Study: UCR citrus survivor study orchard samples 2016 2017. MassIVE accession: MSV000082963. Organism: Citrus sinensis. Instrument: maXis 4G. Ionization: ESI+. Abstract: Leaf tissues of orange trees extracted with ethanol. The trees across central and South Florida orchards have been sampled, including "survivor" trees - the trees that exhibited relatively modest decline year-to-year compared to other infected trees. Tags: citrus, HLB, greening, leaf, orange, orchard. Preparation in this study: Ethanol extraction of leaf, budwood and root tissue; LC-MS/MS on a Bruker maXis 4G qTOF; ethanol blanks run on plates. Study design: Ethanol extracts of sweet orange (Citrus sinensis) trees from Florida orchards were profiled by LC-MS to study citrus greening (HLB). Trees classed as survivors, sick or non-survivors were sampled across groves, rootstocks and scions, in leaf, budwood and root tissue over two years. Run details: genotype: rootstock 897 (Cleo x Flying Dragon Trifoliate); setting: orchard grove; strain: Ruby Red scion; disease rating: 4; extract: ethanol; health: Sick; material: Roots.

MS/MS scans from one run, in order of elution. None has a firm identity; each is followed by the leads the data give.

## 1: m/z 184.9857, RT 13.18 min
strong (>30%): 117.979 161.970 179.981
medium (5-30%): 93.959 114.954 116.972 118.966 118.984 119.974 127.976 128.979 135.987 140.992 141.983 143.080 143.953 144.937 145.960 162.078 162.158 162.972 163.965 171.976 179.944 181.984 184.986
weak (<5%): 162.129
Reads as inorganic or metal-containing ion. Confidence 0.80.

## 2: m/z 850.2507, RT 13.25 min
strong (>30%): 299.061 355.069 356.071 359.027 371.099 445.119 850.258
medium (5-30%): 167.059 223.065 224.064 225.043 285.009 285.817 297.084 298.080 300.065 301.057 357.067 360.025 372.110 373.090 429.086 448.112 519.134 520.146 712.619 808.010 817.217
Reads as siloxane background ion. Confidence 0.95.

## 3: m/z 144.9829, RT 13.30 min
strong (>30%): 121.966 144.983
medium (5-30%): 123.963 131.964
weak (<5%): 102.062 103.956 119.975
Reads as inorganic or metal-containing ion. Confidence 0.80.

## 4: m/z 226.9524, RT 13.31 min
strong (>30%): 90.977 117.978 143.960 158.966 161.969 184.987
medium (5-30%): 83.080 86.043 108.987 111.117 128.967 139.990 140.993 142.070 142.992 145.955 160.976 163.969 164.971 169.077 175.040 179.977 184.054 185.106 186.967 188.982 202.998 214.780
Reads as inorganic or metal-containing ion. Confidence 0.80.

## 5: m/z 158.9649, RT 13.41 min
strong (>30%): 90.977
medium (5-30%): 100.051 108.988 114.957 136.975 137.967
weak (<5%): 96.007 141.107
Probably not a sample metabolite as such: salt cluster ion, C2H2O4Na3+. Confidence 0.97.

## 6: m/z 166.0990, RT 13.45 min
strong (>30%): 124.088 [C6H10N3+ (loss of C2H2O)] 166.099 [C8H12N3O+ precursor]
medium (5-30%): 80.950 85.079 98.071 [C4H8N3+ (loss of C4H4O)] 120.979 121.973 122.080 123.085 125.083 126.064 136.081 148.088 [C8H10N3+ (loss of H2O)] 162.078
weak (<5%): 84.046 125.964 127.089
Ion C8H12N3O+, likely [M+H]+ of C8H11N3O; structure open. A better scan would help confirm this. Confidence 0.78.
Possible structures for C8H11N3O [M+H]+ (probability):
  N-(2,5-dimethylpyrimidin-4-yl)acetamide, CC(=O)Nc1nc(C)ncc1C (in silico) (6%)
  N-(2,6-dimethylpyrimidin-4-yl)acetamide, CC(=O)Nc1cc(C)nc(C)n1 (in silico) (4%)
  N-(4,6-dimethylpyrimidin-2-yl)acetamide, CC(=O)Nc1nc(C)cc(C)n1 (4%)
  not listed (86%)

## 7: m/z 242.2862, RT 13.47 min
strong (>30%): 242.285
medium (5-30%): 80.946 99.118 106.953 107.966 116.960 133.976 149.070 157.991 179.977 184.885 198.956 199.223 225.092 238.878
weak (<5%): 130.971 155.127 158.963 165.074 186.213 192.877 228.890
Ion formula probably C16H36N+. A better scan would help confirm this.

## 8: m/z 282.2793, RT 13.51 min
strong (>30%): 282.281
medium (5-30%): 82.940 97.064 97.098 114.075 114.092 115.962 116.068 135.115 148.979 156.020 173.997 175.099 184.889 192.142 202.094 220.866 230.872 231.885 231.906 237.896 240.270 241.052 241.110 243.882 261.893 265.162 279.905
Ion formula probably C18H36NO+.
